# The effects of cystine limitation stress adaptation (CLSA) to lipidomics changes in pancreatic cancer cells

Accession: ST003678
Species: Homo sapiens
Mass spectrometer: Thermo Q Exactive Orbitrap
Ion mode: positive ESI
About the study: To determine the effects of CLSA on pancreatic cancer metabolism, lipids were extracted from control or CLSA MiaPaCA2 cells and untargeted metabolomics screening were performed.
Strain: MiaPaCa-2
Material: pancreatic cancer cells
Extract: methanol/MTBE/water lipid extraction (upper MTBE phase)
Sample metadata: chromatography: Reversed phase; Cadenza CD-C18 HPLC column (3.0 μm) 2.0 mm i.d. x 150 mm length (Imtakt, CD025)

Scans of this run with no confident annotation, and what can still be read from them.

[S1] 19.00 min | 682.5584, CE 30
	264.2683 : 999 C18H34N+
	252.2684 : 116 C17H34N+
	282.2790 : 90 C18H36NO+
	256.2632 : 24
	504.5142 : 21
-> Likely the lipid HexCer 34:1;O2 (C40H77NO8, [M+H-H2O]+).

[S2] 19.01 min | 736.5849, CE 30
	184.0733 : 999 C5H15NO4P+
	86.0970 : 50 C5H12N+
-> Tentatively the lipid PC O-32:0;O (C40H82NO8P, [M+H]+).

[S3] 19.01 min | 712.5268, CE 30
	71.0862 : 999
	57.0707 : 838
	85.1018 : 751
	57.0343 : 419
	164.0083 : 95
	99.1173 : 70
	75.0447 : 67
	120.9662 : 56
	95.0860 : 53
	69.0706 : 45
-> By mass alone: 99.1173 C7H15+, 95.0860 C7H11+, 85.1018 C6H13+, 75.0447 C3H7O2+, 71.0862 C5H11+. Formula: undetermined. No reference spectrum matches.

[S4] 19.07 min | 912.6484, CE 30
	184.0733 : 999 C5H15NO4P+
	86.0970 : 85 C5H12N+
	124.9999 : 33
-> Likely the lipid PC 46:9 (C54H90NO8P, [M+H]+).

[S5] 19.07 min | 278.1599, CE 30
	115.0756 : 999 C6H11O2+
	97.0652 : 721 C6H9O+
	222.1206 : 403
	125.0599 : 291 C7H9O2+
	149.0234 : 226 C8H5O3+
	101.0601 : 127 C5H9O2+
	57.0707 : 105 C4H9+
	69.0707 : 99 C5H9+
	166.0580 : 92
	57.0343 : 92 C3H5O+
-> Likely formula C12H20O6 ([M+NH4]+, ion C12H24NO6+).

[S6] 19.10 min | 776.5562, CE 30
	184.0733 : 999 C5H15NO4P+
	83.0861 : 910 C6H11+
	69.0706 : 881 C5H9+
	97.1016 : 869 C7H13+
	57.0707 : 451 C4H9+
	111.1171 : 410 C8H15+
	71.0862 : 300 C5H11+
	55.0551 : 248 C4H7+
	81.0705 : 240 C6H9+
	95.0860 : 229 C7H11+
-> Tentative composition C45H79NO7P+. Class: Glycerophospholipids.

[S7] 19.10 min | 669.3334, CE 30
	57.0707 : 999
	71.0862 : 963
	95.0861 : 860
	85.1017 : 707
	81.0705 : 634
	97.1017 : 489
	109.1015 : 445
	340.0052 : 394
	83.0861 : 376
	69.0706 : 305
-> By mass alone: 109.1015 C8H13+, 97.1017 C7H13+, 95.0861 C7H11+, 85.1017 C6H13+, 83.0861 C6H11+, 81.0705 C6H9+, 71.0862 C5H11+, 69.0706 C5H9+. Formula: undetermined. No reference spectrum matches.

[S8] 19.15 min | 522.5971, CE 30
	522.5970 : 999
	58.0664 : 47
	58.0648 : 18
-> Tentative composition C36H76N+. This scan alone may not settle the call.

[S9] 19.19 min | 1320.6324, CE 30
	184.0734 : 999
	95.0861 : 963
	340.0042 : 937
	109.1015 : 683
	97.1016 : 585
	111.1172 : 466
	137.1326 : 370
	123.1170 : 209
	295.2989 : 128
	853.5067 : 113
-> By mass alone: 137.1326 C10H17+, 123.1170 C9H15+, 111.1172 C8H15+, 109.1015 C8H13+, 97.1016 C7H13+, 95.0861 C7H11+. Formula: undetermined. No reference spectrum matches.

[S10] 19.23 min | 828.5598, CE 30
	551.5038 : 999 C35H67O4+
	95.0860 : 460 C7H11+
	71.0863 : 409 C5H11+
	184.0733 : 292 C5H15NO4P+
	109.1015 : 287 C8H13+
	85.1017 : 280 C6H13+
	83.0861 : 276 C6H11+
	239.2369 : 262 C16H31O+
	81.0705 : 240 C6H9+
	123.1170 : 185 C9H15+
-> Tentative composition C41H83NO13P+.

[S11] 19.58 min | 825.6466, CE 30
	184.0734 : 999
	102.1282 : 557 C6H16N+
	361.2739 : 152
	185.0767 : 94
	364.2610 : 83
	95.0860 : 72 C7H11+
	67.0551 : 70 C5H7+
	121.1015 : 69 C9H13+
	203.1795 : 65 C15H23+
	81.0705 : 60 C6H9+
-> Tentative composition C45H91N2NaO7P+. This spectrum alone may not be enough to confirm it.

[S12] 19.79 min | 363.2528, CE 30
	57.0707 : 999 C4H9+
	149.0234 : 694 C8H5O3+
	99.1172 : 46 C7H15+
	102.1281 : 43
	99.0445 : 30
	103.1314 : 29
-> Tentative composition C22H35O4+. This spectrum alone may not be enough to confirm it.
Ranked candidates for C22H34O4 [M+H]+: 18% Diisoheptyl phthalate, CC(C)CCCCOC(=O)c1ccccc1C(=O)OCCCCC(C)C | 10% Diheptyl phthalate, CCCCCCCOC(=O)c1ccccc1C(=O)OCCCCCCC | 72% not listed

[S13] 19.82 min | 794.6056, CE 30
	184.0733 : 999 C5H15NO4P+
	95.0860 : 119 C7H11+
	81.0705 : 109 C6H9+
	653.5504 : 106
	67.0550 : 78 C5H7+
	83.0862 : 73 C6H11+
	69.0706 : 69 C5H9+
	109.1015 : 68 C8H13+
	86.0970 : 66 C5H12N+
	93.0704 : 61 C7H9+
-> Likely formula C46H84NO7P ([M+H]+, ion C46H85NO7P+). Class: Glycerophospholipids. The spectrum may be mixed.

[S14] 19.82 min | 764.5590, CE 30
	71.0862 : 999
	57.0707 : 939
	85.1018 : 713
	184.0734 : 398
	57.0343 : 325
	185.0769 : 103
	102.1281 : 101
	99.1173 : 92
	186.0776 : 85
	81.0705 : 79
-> By mass alone: 102.1281 C6H16N+, 99.1173 C7H15+, 85.1018 C6H13+, 81.0705 C6H9+, 71.0862 C5H11+. Formula: undetermined. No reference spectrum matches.

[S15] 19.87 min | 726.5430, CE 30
	71.0862 : 999 C5H11+
	57.0707 : 867 C4H9+
	85.1018 : 683 C6H13+
	57.0343 : 435 C3H5O+
	72.0896 : 141
	86.1051 : 115
	58.0740 : 102
	99.1173 : 96 C7H15+
	75.0447 : 61 C3H7O2+
	81.0705 : 37
-> Tentative composition C41H77NO7P+.

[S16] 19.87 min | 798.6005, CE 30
	184.0734 : 999 C5H15NO4P+
	86.0970 : 64 C5H12N+
	71.0863 : 28
	57.0707 : 22
-> Tentative composition C45H85NO8P+.

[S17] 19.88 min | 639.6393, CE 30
	264.2685 : 999 C18H34N+
	102.1282 : 423 C6H16N+
	282.2791 : 113 C18H36NO+
	252.2688 : 100 C17H34N+
	284.2666 : 41
	283.2632 : 40 C18H35O2+
	311.2940 : 36
	85.1018 : 31
-> Tentatively the lipid Cer 40:1;O2 (C40H79NO3, [M+NH4]+).

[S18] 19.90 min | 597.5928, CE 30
	264.2685 : 999 C18H34N+
	282.2794 : 193 C18H36NO+
	252.2681 : 101 C17H34N+
	95.0860 : 56 C7H11+
	81.0706 : 46 C6H9+
	59.0612 : 42 C2H7N2+
	69.0706 : 30
	121.1015 : 29
	396.8988 : 29
	135.1170 : 28
-> Tentatively the lipid Cer 37:1;O2 (C37H73NO3, [M+NH4]+).

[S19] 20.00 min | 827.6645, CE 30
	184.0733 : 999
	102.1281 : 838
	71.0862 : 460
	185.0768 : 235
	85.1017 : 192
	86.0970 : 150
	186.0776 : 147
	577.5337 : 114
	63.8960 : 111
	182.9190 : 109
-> By mass alone: 102.1281 C6H16N+, 86.0970 C5H12N+, 85.1017 C6H13+, 71.0862 C5H11+. Formula: undetermined. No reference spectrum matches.

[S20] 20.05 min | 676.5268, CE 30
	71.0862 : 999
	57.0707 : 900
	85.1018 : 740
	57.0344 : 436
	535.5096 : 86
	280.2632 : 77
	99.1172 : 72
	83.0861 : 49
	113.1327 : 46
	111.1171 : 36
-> By mass alone: 99.1172 C7H15+, 85.1018 C6H13+, 71.0862 C5H11+. Formula: undetermined. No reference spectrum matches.

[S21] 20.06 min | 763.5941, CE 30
	184.0733 : 999 C5H15NO4P+
	185.0767 : 355
	186.0776 : 251
	86.0970 : 70 C5H12N+
	187.0808 : 31
	124.9999 : 24
	60.0816 : 21
	87.1003 : 21
-> Tentative composition C41H84N2O8P+.

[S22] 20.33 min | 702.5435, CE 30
	71.0862 : 999 C5H11+
	57.0707 : 870 C4H9+
	85.1018 : 740 C6H13+
	57.0343 : 428 C3H5O+
	561.5240 : 96 C37H69O3+
	99.1173 : 94 C7H15+
	306.2789 : 72 C20H36NO+
	81.0705 : 61 C6H9+
	95.0860 : 59 C7H11+
	83.0862 : 54 C6H11+
-> Tentative composition C39H77NO7P+. Class: Glycerophospholipids.

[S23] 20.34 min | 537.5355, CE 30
	282.2790 : 999 C18H36NO+
	281.2951 : 233 C18H37N2+
	299.3055 : 187 C18H39N2O+
-> Likely N-[2-(hexadecanoylamino)ethyl]hexadecanamide, CCCCCCCCCCCCCCCC(=O)NCCNC(=O)CCCCCCCCCCCCCCC or a close isomer (C34H68N2O2, [M+H]+). Class: Fatty Acyls.
Ranked candidates for C34H68N2O2 [M+H]+: 73% N-[2-(hexadecanoylamino)ethyl]hexadecanamide, CCCCCCCCCCCCCCCC(=O)NCCNC(=O)CCCCCCCCCCCCCCC | 4% 2-hexyl-N-[2-(2-hexyldecanoylamino)ethyl]decanamide, CCCCCCCCC(CCCCCC)C(=O)NCCNC(=O)C(CCCCCC)CCCCCCCC | 23% not listed

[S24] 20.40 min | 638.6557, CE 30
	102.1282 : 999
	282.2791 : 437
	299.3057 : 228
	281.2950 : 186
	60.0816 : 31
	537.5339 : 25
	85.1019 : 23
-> By mass alone: 102.1282 C6H16N+. Tentative formulas, best first: C40H84N3O2+ (100% of fragment height). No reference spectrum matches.

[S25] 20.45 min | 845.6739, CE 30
	603.5347 : 999 C39H71O4+
	184.0733 : 492 C5H15NO4P+
	102.1281 : 464 C6H16N+
	265.2525 : 218 C18H33O+
	95.0860 : 184 C7H11+
	109.1015 : 150 C8H13+
	97.1016 : 147 C7H13+
	81.0705 : 141 C6H9+
	69.0706 : 129 C5H9+
	83.0862 : 120 C6H11+
-> Likely the lipid PE 42:2 (C47H90NO8P, [M+NH4]+).

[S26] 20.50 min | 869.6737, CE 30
	102.1282 : 999 C6H16N+
	341.3048 : 950 C21H41O3+
	627.5347 : 457 C41H71O4+
	95.0862 : 279 C7H11+
	109.1015 : 220 C8H13+
	81.0705 : 158 C6H9+
	71.0862 : 154 C5H11+
	85.1018 : 143 C6H13+
	203.1797 : 139 C15H23+
	67.0550 : 139 C5H7+
-> Tentatively the lipid PE 44:4 (C49H90NO8P, [M+NH4]+).

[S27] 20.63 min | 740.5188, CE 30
	164.0083 : 999 C2H8NNaO4P+
	120.9664 : 962
	577.5191 : 444
	599.5010 : 383 C37H68NaO4+
	71.0863 : 173 C5H11+
	57.0707 : 169 C4H9+
	85.1018 : 146 C6H13+
	81.0705 : 88 C6H9+
	95.0861 : 85 C7H11+
	83.0861 : 84 C6H11+
-> Likely formula C39H76NO8P ([M+Na]+, ion C39H76NNaO8P+). Class: Glycerophospholipids.

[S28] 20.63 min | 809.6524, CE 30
	184.0734 : 999 C5H15NO4P+
	86.0970 : 65 C5H12N+
-> Likely formula C47H89N2O6P ([M+H]+, ion C47H90N2O6P+).

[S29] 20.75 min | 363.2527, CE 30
	57.0707 : 999 C4H9+
	149.0234 : 606 C8H5O3+
	102.1281 : 39
	99.1172 : 29
-> Tentative composition C22H35O4+. This spectrum alone may not be enough to confirm it.
Ranked candidates for C22H34O4 [M+H]+: 18% Diisoheptyl phthalate, CC(C)CCCCOC(=O)c1ccccc1C(=O)OCCCCC(C)C | 10% Diheptyl phthalate, CCCCCCCOC(=O)c1ccccc1C(=O)OCCCCCCC | 72% not listed

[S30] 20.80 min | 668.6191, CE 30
	102.1282 : 999
	85.1018 : 120 C6H13+
	74.0971 : 50
-> Tentative composition C41H82NO5+.
